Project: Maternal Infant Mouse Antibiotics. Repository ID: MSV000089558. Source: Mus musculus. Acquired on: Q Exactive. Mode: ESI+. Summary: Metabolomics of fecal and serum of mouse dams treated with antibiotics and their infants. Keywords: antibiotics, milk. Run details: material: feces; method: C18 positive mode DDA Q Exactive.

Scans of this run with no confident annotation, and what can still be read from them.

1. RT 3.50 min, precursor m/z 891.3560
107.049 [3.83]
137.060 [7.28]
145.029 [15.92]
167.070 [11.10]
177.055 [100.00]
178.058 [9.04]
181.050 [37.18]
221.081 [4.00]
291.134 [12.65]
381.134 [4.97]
Fragments with one fitting formula: 167.070 C9H11O3+, 137.060 C8H9O2+.

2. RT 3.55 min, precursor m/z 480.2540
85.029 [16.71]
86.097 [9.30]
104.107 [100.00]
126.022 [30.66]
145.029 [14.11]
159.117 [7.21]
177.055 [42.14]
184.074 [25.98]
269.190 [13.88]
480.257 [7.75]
Fragments with one fitting formula: 159.117 C12H15+, 104.107 C5H14NO+, 86.097 C5H12N+, 85.029 C4H5O2+.

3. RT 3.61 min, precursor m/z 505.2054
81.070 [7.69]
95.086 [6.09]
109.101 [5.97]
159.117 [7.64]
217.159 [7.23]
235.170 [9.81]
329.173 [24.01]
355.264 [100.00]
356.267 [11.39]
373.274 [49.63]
The ion is C24H34NaO10+. Another ion of the same compound would help confirm this. Some main peaks are unassigned, so the spectrum may be mixed.

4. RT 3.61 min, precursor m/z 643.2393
81.070 [18.57] = C6H9+
85.029 [24.12] = C4H5O2+
99.081 [12.57] = C6H11O+
147.044 [16.31] = C9H7O2+
167.070 [59.86] = C9H11O3+
177.055 [26.27] = C10H9O3+
181.050 [93.31] = C9H9O4+
191.070 [100.00] = C11H11O3+
225.076 [16.39] = C11H13O5+
397.311 [14.54]
Ion C33H39O13+, likely [M+H]+ of C33H38O13; structure open.

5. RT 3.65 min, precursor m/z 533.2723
81.070 [18.20] = C6H9+
95.086 [16.06] = C7H11+
121.101 [13.49] = C9H13+
126.022 [100.00]
135.117 [13.77] = C10H15+
165.091 [14.20] = C10H13O2+
319.242 [19.35] = C24H31+
337.253 [29.81] = C24H33O+ (C3H9NaO8 lost)
357.240 [14.39] = C21H34NaO3+ (C6H8O6 lost)
462.268 [39.18]
Ion C27H42NaO9+, likely [M+Na]+ of C27H42O9; structure open. Another ion of the same compound would help confirm this.

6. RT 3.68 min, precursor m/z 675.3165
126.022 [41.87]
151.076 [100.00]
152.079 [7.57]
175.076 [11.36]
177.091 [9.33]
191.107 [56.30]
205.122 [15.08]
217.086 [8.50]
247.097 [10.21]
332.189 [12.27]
Fragments with one fitting formula: 151.076 C9H11O2+.

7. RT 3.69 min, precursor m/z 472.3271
60.081 [41.33] = C3H10N+
81.070 [26.73] = C6H9+
85.029 [100.00] = C4H5O2+
95.086 [22.39] = C7H11+
109.101 [25.27] = C8H13+
121.101 [21.96] = C9H13+
144.102 [13.89] = C7H14NO2+
275.201 [20.83]
293.211 [43.46] = C18H29O3+ (C7H17NO4 lost)
472.327 [77.98] = C25H46NO7+ precursor
Ion C25H46NO7+, likely [M+H]+ of C25H45NO7; structure open. Class: Fatty Acyls.

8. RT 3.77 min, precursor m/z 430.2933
81.070 [18.23] = C6H9+
85.029 [29.30] = C4H5O2+
93.070 [9.93] = C7H9+
95.086 [13.72] = C7H11+
109.101 [10.65] = C8H13+
119.086 [11.21] = C9H11+
126.022 [12.05]
130.050 [9.64] = C5H8NO3+
135.117 [10.08] = C10H15+
430.293 [100.00] = C24H41NNaO4+ precursor
Best ion formula, uncertain: C24H41NNaO4+. Another ion of the same compound would help confirm this.

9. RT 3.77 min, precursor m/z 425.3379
60.081 [29.57] = C3H10N+
81.070 [16.09] = C6H9+
85.029 [100.00] = C4H5O2+
95.086 [12.43] = C7H11+
119.086 [10.47] = C9H11+
121.101 [11.51] = C9H13+
211.148 [10.87] = C16H19+
247.170 [18.96]
337.253 [12.70]
354.280 [24.11] = C24H36NO+ (H9NO3 lost)
Best ion formula, uncertain: C24H45N2O4+.

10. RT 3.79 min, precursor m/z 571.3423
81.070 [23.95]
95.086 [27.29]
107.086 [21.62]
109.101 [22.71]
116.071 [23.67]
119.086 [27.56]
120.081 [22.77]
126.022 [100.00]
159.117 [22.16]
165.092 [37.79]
Tentative formulas, best first: C29H51N2O7S+ (100% of fragment height). Fragments with one fitting formula: 165.092 C10H13O2+, 159.117 C12H15+, 120.081 C8H10N+, 119.086 C9H11+, 116.071 C5H10NO2+, 109.101 C8H13+, 107.086 C8H11+, 95.086 C7H11+, 81.070 C6H9+.

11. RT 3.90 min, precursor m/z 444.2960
67.055 [6.58] = C5H7+
81.070 [9.95] = C6H9+
84.045 [39.18] = C4H6NO+
85.029 [6.59] = C4H5O2+
95.086 [8.99] = C7H11+
102.055 [18.52] = C4H8NO2+
123.117 [5.93] = C9H15+
130.050 [100.00] = C5H8NO3+
148.061 [72.27] = C5H10NO4+
279.232 [8.17] = C18H31O2+ (C5H11NO5 lost)
[M+H]+ of C23H41NO7; a weak lead is 2-(17-carboxyheptadecanoylamino)pentanedioic acid, O=C(O)CCCCCCCCCCCCCCCCC(=O)NC(CCC(=O)O)C(=O)O or something close to it.
Chance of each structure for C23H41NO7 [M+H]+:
2-(17-carboxyheptadecanoylamino)pentanedioic acid, O=C(O)CCCCCCCCCCCCCCCCC(=O)NC(CCC(=O)O)C(=O)O: 0.17
O=C(O)CCC(NC(=O)CCCCCCCC1OC1CCCCCCCCO)C(=O)O (in silico): 0.05
CCCCCCC(O)CC1OC1CCCCCCCC(=O)NC(CCC(=O)O)C(=O)O (in silico): 0.04
something else: 0.74

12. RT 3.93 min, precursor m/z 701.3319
126.022 [54.35] = C2H8NO3S+
151.076 [100.00] = C9H11O2+
152.079 [6.98]
175.076 [7.86] = C11H11O2+
191.107 [30.10] = C12H15O2+
205.122 [14.54] = C13H17O2+
222.080 [6.51] = C8H16NO4S+
234.080 [9.01] = C9H16NO4S+
247.097 [8.95] = C14H15O4+
358.205 [8.25] = C18H32NO4S+
Ion C33H53N2O12S+, likely [M+NH4]+ of C33H49NO12S; structure open.
Chance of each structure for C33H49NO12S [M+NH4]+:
CC(=CCCC1(C)CCc2cc(OC3OC(C(=O)O)C(O)C(O)C3O)c(C)c(C)c2O1)CCC=C(C)CCC(=O)NCCS(=O)(=O)O (in silico): 0.12
something else: 0.88

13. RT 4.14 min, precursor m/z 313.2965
81.070 [13.02] = C6H9+
95.086 [11.22] = C7H11+
105.034 [11.40] = C7H5O+
109.101 [8.93] = C8H13+
114.103 [16.36] = C5H12N3+ (C12H25NO lost)
149.060 [89.79]
253.264 [10.55] = C16H33N2+ (CH4N2O lost)
254.248 [28.59] = C16H32NO+ (CH5N3 lost)
296.270 [20.29] = C17H34N3O+ (NH3 lost)
313.297 [100.00] = C17H37N4O+ precursor
Best ion formula, uncertain: C17H37N4O+.

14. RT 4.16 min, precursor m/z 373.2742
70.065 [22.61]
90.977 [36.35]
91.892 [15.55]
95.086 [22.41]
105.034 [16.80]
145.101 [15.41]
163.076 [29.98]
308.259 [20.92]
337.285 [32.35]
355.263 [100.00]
Precursor loses H2O to 355.263. Fragments with one fitting formula: 145.101 C11H13+, 95.086 C7H11+, 70.065 C4H8N+.

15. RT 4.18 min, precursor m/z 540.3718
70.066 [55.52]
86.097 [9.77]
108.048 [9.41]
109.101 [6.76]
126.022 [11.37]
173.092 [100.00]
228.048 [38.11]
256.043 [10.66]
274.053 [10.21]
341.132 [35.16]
Fragments with one fitting formula: 173.092 C7H13N2O3+, 109.101 C8H13+, 86.097 C5H12N+, 70.066 C4H8N+.
